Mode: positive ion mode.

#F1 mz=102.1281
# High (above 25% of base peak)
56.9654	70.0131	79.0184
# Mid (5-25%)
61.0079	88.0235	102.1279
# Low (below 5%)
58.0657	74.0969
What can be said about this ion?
Tentative composition C6H16N+. The call may need more than this one scan. Much of the strong signal is not assigned to this ion. Eluted at 74.3 min.

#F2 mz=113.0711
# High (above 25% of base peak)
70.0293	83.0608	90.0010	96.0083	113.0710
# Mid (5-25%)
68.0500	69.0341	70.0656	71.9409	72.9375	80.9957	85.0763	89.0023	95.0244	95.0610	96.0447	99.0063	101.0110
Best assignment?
Tentative composition C5H9N2O+. Estimated probability 0.66. Eluted at 74.4 min.
Peak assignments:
113.0710 = C5H9N2O+ (precursor)
96.0447 = C5H6NO+ loss of NH3
95.0610 = C5H7N2+ loss of H2O
85.0763 = C4H9N2+ loss of CO
83.0608 = C4H7N2+ loss of CH2O
70.0656 = C4H8N+ loss of HNCO
70.0293 = C3H4NO+ loss of C2H5N
69.0341 = C4H5O+ loss of CH4N2
68.0500 = C4H6N+ loss of CH3NO

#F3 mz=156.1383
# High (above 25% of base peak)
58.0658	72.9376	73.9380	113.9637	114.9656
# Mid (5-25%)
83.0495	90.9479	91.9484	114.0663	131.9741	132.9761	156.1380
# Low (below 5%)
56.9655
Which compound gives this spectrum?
Likely Triacetonamine, CC1(C)CC(=O)CC(C)(C)N1 (C9H17NO, [M+H]+). Much of the strong signal is not assigned to this ion. Eluted at 74.4 min.

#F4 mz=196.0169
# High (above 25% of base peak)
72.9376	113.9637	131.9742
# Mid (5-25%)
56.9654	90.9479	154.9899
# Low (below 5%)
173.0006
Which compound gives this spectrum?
Likely inorganic or metal-containing ion. Estimated probability 0.80. Eluted at 74.4 min.

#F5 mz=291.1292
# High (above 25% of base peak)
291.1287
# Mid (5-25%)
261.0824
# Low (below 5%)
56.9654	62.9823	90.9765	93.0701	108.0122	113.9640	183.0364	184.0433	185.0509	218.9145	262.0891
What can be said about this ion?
Likely Ethyltriphenylphosphonium, CC[P+](c1ccccc1)(c1ccccc1)c1ccccc1 (C20H20P, [M]+). Likely class: Benzene and substituted derivatives. Estimated probability 0.85. Eluted at 74.4 min.
Peak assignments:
291.1287 = C20H20P+ (precursor)
261.0824 = C18H14P+ loss of C2H6
185.0509 = C12H10P+ loss of C8H10
184.0433 = C12H9P+•
183.0364 = C12H8P+ loss of C8H12
108.0122 = C6H5P+•
Chance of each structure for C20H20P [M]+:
85% Ethyltriphenylphosphonium, CC[P+](c1ccccc1)(c1ccccc1)c1ccccc1
15% none of these

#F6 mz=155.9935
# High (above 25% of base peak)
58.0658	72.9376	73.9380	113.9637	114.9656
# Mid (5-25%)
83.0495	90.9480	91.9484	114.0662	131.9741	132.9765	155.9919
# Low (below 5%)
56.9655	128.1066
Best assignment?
No confident match or formula. Eluted at 74.4 min.

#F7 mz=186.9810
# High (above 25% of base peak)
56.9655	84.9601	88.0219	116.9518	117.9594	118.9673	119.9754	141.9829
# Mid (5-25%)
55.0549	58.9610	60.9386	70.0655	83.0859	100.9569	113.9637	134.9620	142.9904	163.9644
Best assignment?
Likely inorganic or metal-containing ion. Estimated probability 0.80. Eluted at 74.5 min.

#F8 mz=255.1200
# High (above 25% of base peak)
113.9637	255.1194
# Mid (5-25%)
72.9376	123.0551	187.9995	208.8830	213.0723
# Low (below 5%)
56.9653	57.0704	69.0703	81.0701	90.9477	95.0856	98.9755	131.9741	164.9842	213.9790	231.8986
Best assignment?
Precursor loses C3H6 to 213.0723. Small ions: 123.0551 C6H7N2O+, 95.0856 C7H11+, 81.0701 C6H9+, 69.0703 C5H9+, 57.0704 C4H9+. Eluted at 74.5 min.

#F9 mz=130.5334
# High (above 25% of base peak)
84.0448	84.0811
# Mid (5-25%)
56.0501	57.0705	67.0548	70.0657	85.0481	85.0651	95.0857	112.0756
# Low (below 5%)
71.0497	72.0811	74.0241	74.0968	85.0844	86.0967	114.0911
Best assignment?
Unknown. Eluted at 74.6 min.

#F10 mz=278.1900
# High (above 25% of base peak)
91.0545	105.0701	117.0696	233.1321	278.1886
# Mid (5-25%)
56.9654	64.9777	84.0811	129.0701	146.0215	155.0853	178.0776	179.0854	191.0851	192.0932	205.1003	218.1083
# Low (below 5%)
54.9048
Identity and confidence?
Precursor loses C2H7N to 233.1321. Formula candidates: C20H24N+ 0.91. The first would be C20H23N as [M+H]+. If C20H24N+: assigned ions: 233.1321 C18H17+, 205.1003 C16H13+, 191.0851 C15H11+, 179.0854 C14H11+, 155.0853 C12H11+, 129.0701 C10H9+, 117.0696 C9H9+, 105.0701 C8H9+, 91.0545 C7H7+, 84.0811 C5H10N+. Eluted at 74.7 min.

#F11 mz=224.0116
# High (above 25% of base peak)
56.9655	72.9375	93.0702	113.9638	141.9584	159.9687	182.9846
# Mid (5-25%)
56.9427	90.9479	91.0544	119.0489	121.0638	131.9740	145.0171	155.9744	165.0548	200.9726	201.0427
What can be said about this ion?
Likely iron adduct ion: FeC7H10N3O2+. Estimated probability 0.94. Eluted at 74.7 min.

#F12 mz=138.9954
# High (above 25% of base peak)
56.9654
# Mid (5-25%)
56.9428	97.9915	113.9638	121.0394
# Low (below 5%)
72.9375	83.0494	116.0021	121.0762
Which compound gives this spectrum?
Likely inorganic or metal-containing ion. Estimated probability 0.80. Eluted at 74.8 min.

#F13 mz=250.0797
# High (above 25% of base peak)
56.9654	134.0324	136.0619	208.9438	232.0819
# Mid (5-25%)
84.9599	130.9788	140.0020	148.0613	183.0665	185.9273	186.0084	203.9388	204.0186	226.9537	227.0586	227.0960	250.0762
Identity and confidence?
No confident match or formula. Eluted at 74.8 min.

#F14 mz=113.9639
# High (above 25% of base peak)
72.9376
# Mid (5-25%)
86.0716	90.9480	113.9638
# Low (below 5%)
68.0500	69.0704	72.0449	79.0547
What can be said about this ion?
Likely iron adduct ion: FeC2H4NO+. Estimated probability 0.97. Eluted at 74.9 min.

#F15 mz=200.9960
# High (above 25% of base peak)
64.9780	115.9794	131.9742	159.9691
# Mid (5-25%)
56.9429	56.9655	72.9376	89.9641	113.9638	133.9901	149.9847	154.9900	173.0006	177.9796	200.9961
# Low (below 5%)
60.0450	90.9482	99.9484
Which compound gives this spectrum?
Likely inorganic or metal-containing ion. Estimated probability 0.80. Eluted at 74.9 min.

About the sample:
Acquired on: Q Exactive Plus
Run type: blank
Method: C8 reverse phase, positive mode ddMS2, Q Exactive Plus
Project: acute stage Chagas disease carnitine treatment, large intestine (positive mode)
